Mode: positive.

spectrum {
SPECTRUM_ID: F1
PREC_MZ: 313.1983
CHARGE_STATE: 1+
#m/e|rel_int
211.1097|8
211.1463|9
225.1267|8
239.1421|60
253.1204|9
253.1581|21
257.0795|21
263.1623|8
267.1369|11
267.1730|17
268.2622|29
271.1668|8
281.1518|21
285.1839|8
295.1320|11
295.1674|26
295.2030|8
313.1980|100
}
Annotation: No confident formula. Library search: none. RT = 8.6 min

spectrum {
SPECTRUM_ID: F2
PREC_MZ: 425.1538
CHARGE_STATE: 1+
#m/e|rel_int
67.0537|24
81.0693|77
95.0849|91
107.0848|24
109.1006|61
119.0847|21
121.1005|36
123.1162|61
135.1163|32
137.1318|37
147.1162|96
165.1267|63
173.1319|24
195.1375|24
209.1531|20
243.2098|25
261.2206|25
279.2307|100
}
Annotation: By mass alone: 173.1319 C13H17+, 165.1267 C11H17O+, 147.1162 C11H15+, 137.1318 C10H17+, 135.1163 C10H15+, 123.1162 C9H15+, 121.1005 C9H13+, 119.0847 C9H11+, 109.1006 C8H13+, 107.0848 C8H11+, 95.0849 C7H11+, 81.0693 C6H9+, 67.0537 C5H7+. No confident formula. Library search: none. RT = 9.1 min

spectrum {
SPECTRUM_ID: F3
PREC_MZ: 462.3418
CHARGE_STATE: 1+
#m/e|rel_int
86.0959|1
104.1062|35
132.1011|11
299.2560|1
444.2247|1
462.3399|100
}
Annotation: [M+H]+ of C24H47NO7; a weak lead is LDGCC 14:0, CCCCCCCCCCCCCC(=O)OCC(O)COC(OCC[N+](C)(C)C)C(=O)[O-] or something close to it. (p = 0.63). RT = 8.7 min.
Assigned peaks: 104.1062 C5H14NO+; 132.1011 C6H14NO2+; 462.3399 precursor
Ranked candidates for C24H47NO7 [M+H]+: LDGCC 14:0, CCCCCCCCCCCCCC(=O)OCC(O)COC(OCC[N+](C)(C)C)C(=O)[O-], p=0.63; none of these, p=0.37

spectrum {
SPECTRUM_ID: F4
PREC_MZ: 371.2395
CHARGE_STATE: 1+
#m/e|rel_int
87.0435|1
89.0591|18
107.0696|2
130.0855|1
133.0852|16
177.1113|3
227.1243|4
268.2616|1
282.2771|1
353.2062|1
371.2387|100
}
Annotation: Tentative composition C18H36NaO6+. (p = 0.51). RT = 9.0 min.
Assigned peaks: 87.0435 C4H7O2+; 89.0591 C4H9O2+; 107.0696 C4H11O3+; 177.1113 C8H17O4+; 227.1243 C10H20NaO4+; 371.2387 precursor
Ranked candidates for C18H36O6 [M+Na]+: Lauryl glucoside, CCCCCCCCCCCCOC1OC(CO)C(O)C(O)C1O, p=0.17; none of these, p=0.83

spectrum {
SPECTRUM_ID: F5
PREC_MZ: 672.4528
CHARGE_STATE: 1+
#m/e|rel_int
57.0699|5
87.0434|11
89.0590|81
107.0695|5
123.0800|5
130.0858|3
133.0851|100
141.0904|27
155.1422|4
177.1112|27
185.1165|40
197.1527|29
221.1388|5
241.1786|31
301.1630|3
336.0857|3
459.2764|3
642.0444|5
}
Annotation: Tentative composition C32H66NO13+. Another ion of the same compound would help confirm this. (p = 0.63). RT = 7.7 min.
Assigned peaks: 57.0699 C4H9+; 87.0434 C4H7O2+; 89.0590 C4H9O2+; 107.0695 C4H11O3+; 123.0800 C8H11O+; 141.0904 C8H13O2+; 177.1112 C8H17O4+; 185.1165 C10H17O3+; 197.1527 C12H21O2+; 241.1786 C14H25O3+

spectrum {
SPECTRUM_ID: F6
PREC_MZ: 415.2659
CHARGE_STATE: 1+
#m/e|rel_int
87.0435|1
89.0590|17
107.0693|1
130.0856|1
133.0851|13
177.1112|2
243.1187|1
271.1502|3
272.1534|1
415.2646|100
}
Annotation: Tentative formulas, best first: C20H40NaO7+ (90% of fragment height). If right, neutral C20H40O7, [M+Na]+. Assuming C20H40NaO7+: assigned ions: 271.1502 C12H24NaO5+, 243.1187 C10H20NaO5+, 177.1112 C8H17O4+, 107.0693 C4H11O3+, 89.0590 C4H9O2+, 87.0435 C4H7O2+. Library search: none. RT = 8.9 min

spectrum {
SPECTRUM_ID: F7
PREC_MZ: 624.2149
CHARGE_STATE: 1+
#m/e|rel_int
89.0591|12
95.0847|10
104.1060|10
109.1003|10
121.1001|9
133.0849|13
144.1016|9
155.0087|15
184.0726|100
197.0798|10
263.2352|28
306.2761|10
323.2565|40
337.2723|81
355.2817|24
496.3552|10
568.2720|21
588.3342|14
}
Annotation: By mass alone: 144.1016 C7H14NO2+, 121.1001 C9H13+, 109.1003 C8H13+, 104.1060 C5H14NO+, 95.0847 C7H11+, 89.0591 C4H9O2+. No confident formula. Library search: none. RT = 8.7 min

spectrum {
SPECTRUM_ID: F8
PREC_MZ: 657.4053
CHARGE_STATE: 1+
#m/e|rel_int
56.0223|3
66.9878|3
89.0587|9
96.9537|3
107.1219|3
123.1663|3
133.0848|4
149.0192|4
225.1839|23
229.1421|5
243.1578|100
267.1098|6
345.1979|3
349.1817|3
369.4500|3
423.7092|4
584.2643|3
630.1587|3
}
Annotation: Tentative composition C31H61O14+. Another ion of the same compound would help confirm this. (p = 0.79). RT = 7.8 min.
Assigned peaks: 89.0587 C4H9O2+; 225.1839 C14H25O2+; 229.1421 C12H21O4+; 243.1578 C13H23O4+

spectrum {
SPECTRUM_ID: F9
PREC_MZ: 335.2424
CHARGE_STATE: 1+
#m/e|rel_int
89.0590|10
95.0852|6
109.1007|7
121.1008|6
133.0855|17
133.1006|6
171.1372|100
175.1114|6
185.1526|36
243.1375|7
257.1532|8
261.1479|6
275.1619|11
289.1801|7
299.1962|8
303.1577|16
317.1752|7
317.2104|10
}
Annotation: Likely formula C17H34O6 ([M+H]+, ion C17H35O6+). (p = 0.84). RT = 8.6 min.
Assigned peaks: 89.0590 C4H9O2+; 95.0852 C7H11+; 109.1007 C8H13+; 121.1008 C9H13+; 171.1372 C10H19O2+; 175.1114 C12H15O+; 185.1526 C11H21O2+
Ranked candidates for C17H34O6 [M+H]+: 2-[2-[2-(2-hydroxyethoxy)ethoxy]ethoxy]ethyl nonanoate, CCCCCCCCC(=O)OCCOCCOCCOCCO, p=0.20; 2-[2-[2-(2-methoxyethoxy)ethoxy]ethoxy]ethyl octanoate, CCCCCCCC(=O)OCCOCCOCCOCCOC, p=0.04; CCCCC(CC)C(=O)OCCOCCOCCOCCOC, p=0.04; CCCC(CCC)C(=O)OCCOCCOCCOCCOC, p=0.03; none of these, p=0.69

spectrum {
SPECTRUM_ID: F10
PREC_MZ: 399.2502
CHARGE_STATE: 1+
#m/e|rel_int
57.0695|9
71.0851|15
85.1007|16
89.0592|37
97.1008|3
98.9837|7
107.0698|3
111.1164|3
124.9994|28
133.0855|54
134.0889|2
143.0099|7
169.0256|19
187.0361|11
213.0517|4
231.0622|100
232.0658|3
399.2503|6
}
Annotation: [M+H]+ of C18H39O7P; a weak lead is 2-[2-(2-dodecoxyethoxy)ethoxy]ethyl dihydrogen phosphate, CCCCCCCCCCCCOCCOCCOCCOP(=O)(O)O or something close to it. Likely class: Organic phosphoric acids and derivatives. (p = 0.51). RT = 8.9 min.
Assigned peaks: 57.0695 C4H9+; 71.0851 C5H11+; 85.1007 C6H13+; 89.0592 C4H9O2+; 98.9837 H4O4P+; 124.9994 C2H6O4P+; 143.0099 C2H8O5P+; 169.0256 C4H10O5P+; 187.0361 C4H12O6P+; 231.0622 C6H16O7P+; 399.2503 precursor
Ranked candidates for C18H39O7P [M+H]+: 2-[2-(2-dodecoxyethoxy)ethoxy]ethyl dihydrogen phosphate, CCCCCCCCCCCCOCCOCCOCCOP(=O)(O)O, p=0.39; none of these, p=0.61

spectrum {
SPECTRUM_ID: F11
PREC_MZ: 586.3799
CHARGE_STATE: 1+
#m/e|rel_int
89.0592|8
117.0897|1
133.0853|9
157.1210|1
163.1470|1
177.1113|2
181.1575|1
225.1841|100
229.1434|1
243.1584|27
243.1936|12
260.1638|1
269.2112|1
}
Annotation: Likely formula C27H52O12 ([M+NH4]+, ion C27H56NO12+). (p = 0.86). RT = 7.7 min.
Assigned peaks: 89.0592 C4H9O2+; 225.1841 C14H25O2+; 243.1584 C13H23O4+; 243.1936 C14H27O3+

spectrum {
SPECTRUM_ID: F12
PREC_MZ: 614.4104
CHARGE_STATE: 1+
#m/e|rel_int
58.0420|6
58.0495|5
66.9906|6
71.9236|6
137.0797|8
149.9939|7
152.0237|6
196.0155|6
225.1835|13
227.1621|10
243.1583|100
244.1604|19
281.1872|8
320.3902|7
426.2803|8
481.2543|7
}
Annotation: Likely formula C29H56O12 ([M+NH4]+, ion C29H60NO12+). This scan alone may not settle the call. (p = 0.72). RT = 7.7 min.
Assigned peaks: 137.0797 C5H13O4+; 225.1835 C14H25O2+; 227.1621 C13H23O3+; 243.1583 C13H23O4+

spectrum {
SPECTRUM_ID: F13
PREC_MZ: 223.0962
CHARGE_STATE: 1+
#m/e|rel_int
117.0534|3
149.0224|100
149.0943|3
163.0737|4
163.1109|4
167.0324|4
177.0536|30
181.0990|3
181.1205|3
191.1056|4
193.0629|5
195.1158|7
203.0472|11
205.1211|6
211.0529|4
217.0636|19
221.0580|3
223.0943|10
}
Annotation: Tentatively Diethyl phthalate, CCOC(=O)c1ccccc1C(=O)OCC (C12H14O4, [M+H]+). (p = 0.64). RT = 7.8 min.
Assigned peaks: 149.0224 C8H5O3+ (loss of C4H10O); 163.0737 C10H11O2+ (loss of C2H4O2); 167.0324 C8H7O4+ (loss of C4H8); 177.0536 C10H9O3+ (loss of C2H6O); 223.0943 precursor
Ranked candidates for C12H14O4 [M+H]+: Diethyl phthalate, CCOC(=O)c1ccccc1C(=O)OCC, p=0.64; none of these, p=0.36

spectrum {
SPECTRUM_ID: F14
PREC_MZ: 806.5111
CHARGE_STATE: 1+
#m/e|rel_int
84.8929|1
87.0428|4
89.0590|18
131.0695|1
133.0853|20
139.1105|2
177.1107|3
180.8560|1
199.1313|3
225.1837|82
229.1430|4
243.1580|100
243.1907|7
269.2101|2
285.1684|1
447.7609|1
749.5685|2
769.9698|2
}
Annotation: By mass alone: 89.0590 C4H9O2+. Possible markers: 89.0590 (polyethylene glycol unit). No confident formula. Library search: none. RT = 7.9 min

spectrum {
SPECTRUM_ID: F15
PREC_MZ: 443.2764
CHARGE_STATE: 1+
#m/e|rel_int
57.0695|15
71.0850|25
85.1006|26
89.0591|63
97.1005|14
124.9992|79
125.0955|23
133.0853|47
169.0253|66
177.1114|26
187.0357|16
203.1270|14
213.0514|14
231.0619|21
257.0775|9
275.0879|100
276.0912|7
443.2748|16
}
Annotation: [M+H]+ of C20H43O8P; a weak lead is CCCCCCCCCCCCOCCOCCOCCOCCOP(=O)(O)O or something close to it. (p = 0.64). RT = 9.0 min.
Assigned peaks: 57.0695 C4H9+; 71.0850 C5H11+; 85.1006 C6H13+; 89.0591 C4H9O2+; 97.1005 C7H13+; 124.9992 C2H6O4P+; 125.0955 C8H13O+; 169.0253 C4H10O5P+; 177.1114 C8H17O4+; 187.0357 C4H12O6P+; 203.1270 C10H19O4+; 213.0514 C6H14O6P+; 231.0619 C6H16O7P+; 257.0775 C8H18O7P+; 275.0879 C8H20O8P+; 443.2748 precursor
Ranked candidates for C20H43O8P [M+H]+: CCCCCCCCCCCCOCCOCCOCCOCCOP(=O)(O)O, p=0.64; none of these, p=0.36

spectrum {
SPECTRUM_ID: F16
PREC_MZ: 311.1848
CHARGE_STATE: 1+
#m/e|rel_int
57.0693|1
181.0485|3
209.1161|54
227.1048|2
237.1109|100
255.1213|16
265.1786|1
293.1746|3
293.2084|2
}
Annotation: Likely formula C17H26O5 ([M+H]+, ion C17H27O5+). (p = 0.83). RT = 8.1 min.
Assigned peaks: 209.1161 C12H17O3+; 237.1109 C13H17O4+ (loss of C4H10O); 255.1213 C13H19O5+ (loss of C4H8)

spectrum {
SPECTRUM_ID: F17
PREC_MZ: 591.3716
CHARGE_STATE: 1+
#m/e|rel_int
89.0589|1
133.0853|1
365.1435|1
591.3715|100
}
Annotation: Likely formula C28H56O11 ([M+Na]+, ion C28H56NaO11+). Another ion of the same compound would help confirm this. (p = 0.90). RT = 7.9 min.
Assigned peaks: 89.0589 C4H9O2+; 591.3715 precursor

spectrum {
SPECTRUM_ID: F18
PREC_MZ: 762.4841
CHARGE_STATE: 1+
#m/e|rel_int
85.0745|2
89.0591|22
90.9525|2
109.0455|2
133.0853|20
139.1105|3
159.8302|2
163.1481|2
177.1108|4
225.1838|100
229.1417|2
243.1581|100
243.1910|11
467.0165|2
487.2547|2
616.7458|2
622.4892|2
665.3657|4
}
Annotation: Tentative composition C35H72NO16+. (p = 0.64). RT = 7.9 min.
Assigned peaks: 89.0591 C4H9O2+; 225.1838 C14H25O2+; 243.1581 C13H23O4+

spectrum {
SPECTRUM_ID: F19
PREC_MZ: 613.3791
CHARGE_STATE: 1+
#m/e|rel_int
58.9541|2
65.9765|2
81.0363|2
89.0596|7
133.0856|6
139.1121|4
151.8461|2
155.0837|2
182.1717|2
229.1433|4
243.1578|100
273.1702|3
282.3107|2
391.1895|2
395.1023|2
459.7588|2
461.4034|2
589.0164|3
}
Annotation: Tentative composition C29H57O13+. Another ion of the same compound would help confirm this. (p = 0.77). RT = 7.7 min.
Assigned peaks: 89.0596 C4H9O2+; 243.1578 C13H23O4+

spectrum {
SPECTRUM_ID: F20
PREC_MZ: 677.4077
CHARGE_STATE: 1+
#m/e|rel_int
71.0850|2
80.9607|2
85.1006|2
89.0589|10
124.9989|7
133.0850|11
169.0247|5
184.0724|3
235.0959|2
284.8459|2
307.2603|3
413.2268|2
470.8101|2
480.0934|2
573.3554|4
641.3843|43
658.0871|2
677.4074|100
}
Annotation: Neutral losses: 2 H2O to 641.3843. By mass alone: 89.0589 C4H9O2+. Possible markers: 89.0589 (polyethylene glycol unit). No confident formula. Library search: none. RT = 9.0 min

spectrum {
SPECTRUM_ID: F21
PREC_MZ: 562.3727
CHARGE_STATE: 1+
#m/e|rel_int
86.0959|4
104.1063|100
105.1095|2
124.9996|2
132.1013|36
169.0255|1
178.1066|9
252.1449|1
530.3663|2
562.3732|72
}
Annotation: [M+H]+ of C32H51NO7; a weak lead is LDGCC 22:6, CCC=CCC=CCC=CCC=CCC=CCC=CCCC(=O)OCC(O)COC(OCC[N+](C)(C)C)C(=O)[O-] or something close to it. (p = 0.66). RT = 8.9 min.
Assigned peaks: 104.1063 C5H14NO+; 132.1013 C6H14NO2+; 178.1066 C7H16NO4+; 562.3732 precursor
Ranked candidates for C32H51NO7 [M+H]+: LDGCC 22:6, CCC=CCC=CCC=CCC=CCC=CCC=CCCC(=O)OCC(O)COC(OCC[N+](C)(C)C)C(=O)[O-], p=0.66; CCC=CCC=CCC=CCC=CCC=CCC=CCCC(=O)OC(CO)COC(OCC[N+](C)(C)C)C(=O)[O-] (in silico), p=0.03; none of these, p=0.31

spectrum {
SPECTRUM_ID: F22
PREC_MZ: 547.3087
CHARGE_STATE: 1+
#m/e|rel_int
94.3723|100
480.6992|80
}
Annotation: Tentative composition C25H48NaO11+. Another ion of the same compound would help confirm this. RT = 7.7 min

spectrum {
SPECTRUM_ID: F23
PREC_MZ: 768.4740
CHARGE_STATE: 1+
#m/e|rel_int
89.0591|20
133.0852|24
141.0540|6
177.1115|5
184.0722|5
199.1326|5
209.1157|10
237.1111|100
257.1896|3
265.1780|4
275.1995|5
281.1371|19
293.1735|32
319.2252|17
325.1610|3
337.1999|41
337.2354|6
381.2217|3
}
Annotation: By mass alone: 141.0540 C7H9O3+, 89.0591 C4H9O2+. Possible markers: 89.0591 (polyethylene glycol unit). No confident formula. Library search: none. RT = 8.4 min

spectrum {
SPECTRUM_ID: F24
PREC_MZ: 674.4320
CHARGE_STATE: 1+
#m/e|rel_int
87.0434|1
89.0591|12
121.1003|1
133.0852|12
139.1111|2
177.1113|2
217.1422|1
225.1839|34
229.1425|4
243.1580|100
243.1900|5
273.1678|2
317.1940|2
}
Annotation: Likely formula C31H60O14 ([M+NH4]+, ion C31H64NO14+). (p = 0.80). RT = 7.8 min.
Assigned peaks: 89.0591 C4H9O2+; 225.1839 C14H25O2+; 243.1580 C13H23O4+

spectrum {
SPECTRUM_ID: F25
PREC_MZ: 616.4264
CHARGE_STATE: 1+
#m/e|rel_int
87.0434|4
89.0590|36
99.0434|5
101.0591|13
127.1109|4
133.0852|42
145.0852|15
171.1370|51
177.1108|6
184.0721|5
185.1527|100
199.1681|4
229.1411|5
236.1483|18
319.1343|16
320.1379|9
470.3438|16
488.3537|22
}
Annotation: By mass alone: 171.1370 C10H19O2+, 145.0852 C7H13O3+, 101.0591 C5H9O2+, 89.0590 C4H9O2+. Possible markers: 89.0590 (polyethylene glycol unit). No confident formula. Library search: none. RT = 8.6 min

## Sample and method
Source given for the study: environmental samples
Acquired on: LTQ Orbitrap Elite
This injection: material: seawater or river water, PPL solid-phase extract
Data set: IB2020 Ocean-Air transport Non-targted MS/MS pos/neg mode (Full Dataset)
